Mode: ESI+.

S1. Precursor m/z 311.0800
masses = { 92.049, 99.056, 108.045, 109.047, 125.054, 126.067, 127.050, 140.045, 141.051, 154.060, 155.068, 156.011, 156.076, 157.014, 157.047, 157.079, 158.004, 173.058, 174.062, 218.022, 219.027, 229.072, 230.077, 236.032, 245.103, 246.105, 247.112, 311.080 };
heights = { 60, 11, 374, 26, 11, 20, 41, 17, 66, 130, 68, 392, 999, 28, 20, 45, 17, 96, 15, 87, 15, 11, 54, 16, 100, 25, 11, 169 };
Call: [M+H]+ of C12H14N4O4S, probably Sulfadimethoxine, COc1cc(NS(=O)(=O)c2ccc(N)cc2)nc(OC)n1. Eluted at 4.9 min.
Annotated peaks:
- 311.080: C12H15N4O4S+ precursor
- 245.103: C12H13N4O2+
- 156.076: C6H10N3O2+ (piece *Nc1cc(OC)nc(OC)n1)
- 156.011: C6H6NO2S+ (piece *S(=O)(=O)c1ccc(N)cc1)
- 154.060: C6H8N3O2+ (piece *Nc1cc(OC)nc(OC)n1)
- 127.050: C5H7N2O2+
- 108.045: C6H6NO+
- 92.049: C6H6N+ (piece *c1ccc(N)cc1)
Possible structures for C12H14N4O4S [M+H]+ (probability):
- Sulfadimethoxine, COc1cc(NS(=O)(=O)c2ccc(N)cc2)nc(OC)n1, p=78%
- sulphamoprine, COc1cc(OC)nc(NS(=O)(=O)c2ccc(N)cc2)n1, p=9%
- Sulfadoxine, COc1ncnc(NS(=O)(=O)c2ccc(N)cc2)c1OC, p=5%
- other, p=8%

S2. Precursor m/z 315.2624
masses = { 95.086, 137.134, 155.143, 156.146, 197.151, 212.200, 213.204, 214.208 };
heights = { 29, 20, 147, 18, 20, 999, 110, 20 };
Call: Tentatively 2-[3-(decanoylamino)propyl-dimethylazaniumyl]acetate, CCCCCCCCCC(=O)NCCC[N+](C)(C)CC(=O)[O-] (C17H34N2O3, [M+H]+). Eluted at 5.5 min.
Annotated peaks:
- 212.200: C13H26NO+
- 155.143: C10H19O+
Possible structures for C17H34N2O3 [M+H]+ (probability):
- 2-[3-(decanoylamino)propyl-dimethylazaniumyl]acetate, CCCCCCCCCC(=O)NCCC[N+](C)(C)CC(=O)[O-], p=54%
- other, p=46%

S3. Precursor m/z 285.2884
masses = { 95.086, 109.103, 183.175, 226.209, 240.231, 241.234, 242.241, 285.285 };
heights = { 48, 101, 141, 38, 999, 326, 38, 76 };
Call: Likely N-[3-(Dimethylamino)propyl]dodecanamide, CCCCCCCCCCCC(=O)NCCCN(C)C or a close isomer (C17H36N2O, [M+H]+). Likely class: Fatty Acyls. Eluted at 6.4 min.
Annotated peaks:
- 240.231: C15H30NO+
- 183.175: C12H23O+
- 109.103: C8H13+
- 95.086: C7H11+
Possible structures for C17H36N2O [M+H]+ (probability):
- N-[3-(Dimethylamino)propyl]dodecanamide, CCCCCCCCCCCC(=O)NCCCN(C)C, p=90%
- other, p=10%

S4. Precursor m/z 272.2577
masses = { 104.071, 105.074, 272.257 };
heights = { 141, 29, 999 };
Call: Ion formula C16H34NO2+; adduct and structure open. Eluted at 6.6 min.
Annotated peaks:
- 272.257: C16H34NO2+ precursor
- 104.071: C4H10NO2+
Possible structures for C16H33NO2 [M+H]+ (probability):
- 2-(Dodecyldimethylammonio)acetate, CCCCCCCCCCCC[N+](C)(C)CC(=O)[O-], p=30%
- other, p=70%

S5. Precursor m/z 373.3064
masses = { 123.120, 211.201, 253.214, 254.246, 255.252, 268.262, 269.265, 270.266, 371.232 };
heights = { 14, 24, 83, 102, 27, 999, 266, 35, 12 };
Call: Likely CCCCCCCCCCCCCC(=O)NCCN(CCO)CC(=O)O or a close isomer (C20H40N2O4, [M+H]+). Likely class: Carboxylic acids and derivatives. A better scan would help confirm this. Eluted at 7.0 min.
Annotated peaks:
- 268.262: C17H34NO+
- 254.246: C16H32NO+
- 253.214: C16H29O2+
Possible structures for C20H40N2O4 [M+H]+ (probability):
- CCCCCCCCCCCCCC(=O)NCCN(CCO)CC(=O)O, p=75%
- other, p=25%

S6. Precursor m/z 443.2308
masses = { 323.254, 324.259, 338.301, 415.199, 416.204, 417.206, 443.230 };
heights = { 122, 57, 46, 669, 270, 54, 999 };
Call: Tentative composition C28H31N2O3+. Eluted at 7.1 min.
Annotated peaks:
- 443.230: C28H31N2O3+ precursor
- 415.199: C26H27N2O3+

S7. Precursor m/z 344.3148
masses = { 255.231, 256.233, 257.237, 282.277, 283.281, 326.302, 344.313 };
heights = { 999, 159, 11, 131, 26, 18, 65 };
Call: Tentative composition C20H42NO3+. Eluted at 7.6 min.
Annotated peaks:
- 344.313: C20H42NO3+ precursor
- 282.277: C18H36NO+
- 255.231: C16H31O2+

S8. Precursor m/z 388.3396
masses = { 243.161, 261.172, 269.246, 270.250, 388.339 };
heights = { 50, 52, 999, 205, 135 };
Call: Ion formula C22H46NO4+; adduct and structure open. A better scan would help confirm this. Eluted at 7.7 min.
Annotated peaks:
- 388.339: C22H46NO4+ precursor
- 269.246: C17H33O2+

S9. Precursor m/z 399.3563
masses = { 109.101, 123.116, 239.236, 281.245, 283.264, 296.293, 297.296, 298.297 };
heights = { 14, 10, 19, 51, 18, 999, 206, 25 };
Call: Likely pendecamaine, CCCCCCCCCCCCCCCC(=O)NCCC[N+](C)(C)CC(=O)[O-] or a close isomer (C23H46N2O3, [M+H]+). Eluted at 7.9 min.
Annotated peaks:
- 296.293: C19H38NO+
- 281.245: C18H33O2+
Possible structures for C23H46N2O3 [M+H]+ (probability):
- pendecamaine, CCCCCCCCCCCCCCCC(=O)NCCC[N+](C)(C)CC(=O)[O-], p=80%
- other, p=20%

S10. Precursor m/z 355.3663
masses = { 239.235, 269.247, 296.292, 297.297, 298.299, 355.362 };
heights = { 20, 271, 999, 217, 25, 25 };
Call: [M]+ of C22H47N2O; a weak lead is 3-(hexadecanoylamino)propyl-trimethylazanium, CCCCCCCCCCCCCCCC(=O)NCCC[N+](C)(C)C or something close to it. Eluted at 7.9 min.
Annotated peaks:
- 296.292: C19H38NO+
Possible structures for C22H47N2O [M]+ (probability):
- 3-(hexadecanoylamino)propyl-trimethylazanium, CCCCCCCCCCCCCCCC(=O)NCCC[N+](C)(C)C, p=51%
- other, p=49%

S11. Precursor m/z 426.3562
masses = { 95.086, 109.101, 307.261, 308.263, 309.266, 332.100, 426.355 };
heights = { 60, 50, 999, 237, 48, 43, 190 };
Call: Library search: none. Formula candidates: C25H48NO4+ (score 0.27, explains 71%). Eluted at 7.9 min.

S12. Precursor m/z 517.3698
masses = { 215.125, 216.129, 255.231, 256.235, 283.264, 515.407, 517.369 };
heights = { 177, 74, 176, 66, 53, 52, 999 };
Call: Tentative composition C26H54NaO8+. This ion alone may not settle the call. Eluted at 8.3 min.
Annotated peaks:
- 517.369: C26H54NaO8+ precursor
- 283.264: C18H35O2+
- 255.231: C16H31O2+

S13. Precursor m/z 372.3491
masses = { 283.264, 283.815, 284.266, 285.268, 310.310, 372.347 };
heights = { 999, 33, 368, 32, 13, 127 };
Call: [M]+ of C22H46NO3; a weak lead is 2-hexadecanoyloxyethyl-(2-hydroxyethyl)-dimethylazanium, CCCCCCCCCCCCCCCC(=O)OCC[N+](C)(C)CCO or something close to it. Eluted at 8.3 min.
Annotated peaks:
- 372.347: C22H46NO3+ precursor
- 283.264: C18H35O2+
Possible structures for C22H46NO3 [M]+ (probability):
- 2-hexadecanoyloxyethyl-(2-hydroxyethyl)-dimethylazanium, CCCCCCCCCCCCCCCC(=O)OCC[N+](C)(C)CCO, p=63%
- other, p=37%

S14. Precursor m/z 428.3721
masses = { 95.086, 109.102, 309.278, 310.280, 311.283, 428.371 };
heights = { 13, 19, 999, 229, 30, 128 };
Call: [M]+ of C25H50NO4; a weak lead is CCCCCCCCC=CCCCCCCCC(=O)OCC[N+](C)(CCO)CCO or something close to it. Eluted at 8.3 min.
Annotated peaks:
- 428.371: C25H50NO4+ precursor
- 309.278: C20H37O2+
Possible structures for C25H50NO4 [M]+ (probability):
- CCCCCCCCC=CCCCCCCCC(=O)OCC[N+](C)(CCO)CCO, p=59%
- other, p=41%

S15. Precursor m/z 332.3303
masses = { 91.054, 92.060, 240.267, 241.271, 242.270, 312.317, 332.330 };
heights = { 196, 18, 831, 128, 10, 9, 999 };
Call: [M]+ of C23H42N; a weak lead is dodecyl-[(4-ethylphenyl)methyl]-dimethylazanium, CCCCCCCCCCCC[N+](C)(C)Cc1ccc(CC)cc1 or something close to it. A better scan would help confirm this. Eluted at 8.4 min.
Annotated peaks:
- 332.330: C23H42N+ precursor
- 240.267: C16H34N+
- 91.054: C7H7+
Possible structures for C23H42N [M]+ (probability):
- dodecyl-[(4-ethylphenyl)methyl]-dimethylazanium, CCCCCCCCCCCC[N+](C)(C)Cc1ccc(CC)cc1, p=54%
- other, p=46%

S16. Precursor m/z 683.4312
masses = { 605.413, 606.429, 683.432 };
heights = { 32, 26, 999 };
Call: Tentative composition C37H63O11+. A better scan would help confirm this. Eluted at 8.4 min.

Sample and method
Organism listed for the study: Homo sapiens
Mass spectrometer: maXis
Material: child mattress dust
Health: no asthma
Dataset: Mattress Dust
Accession: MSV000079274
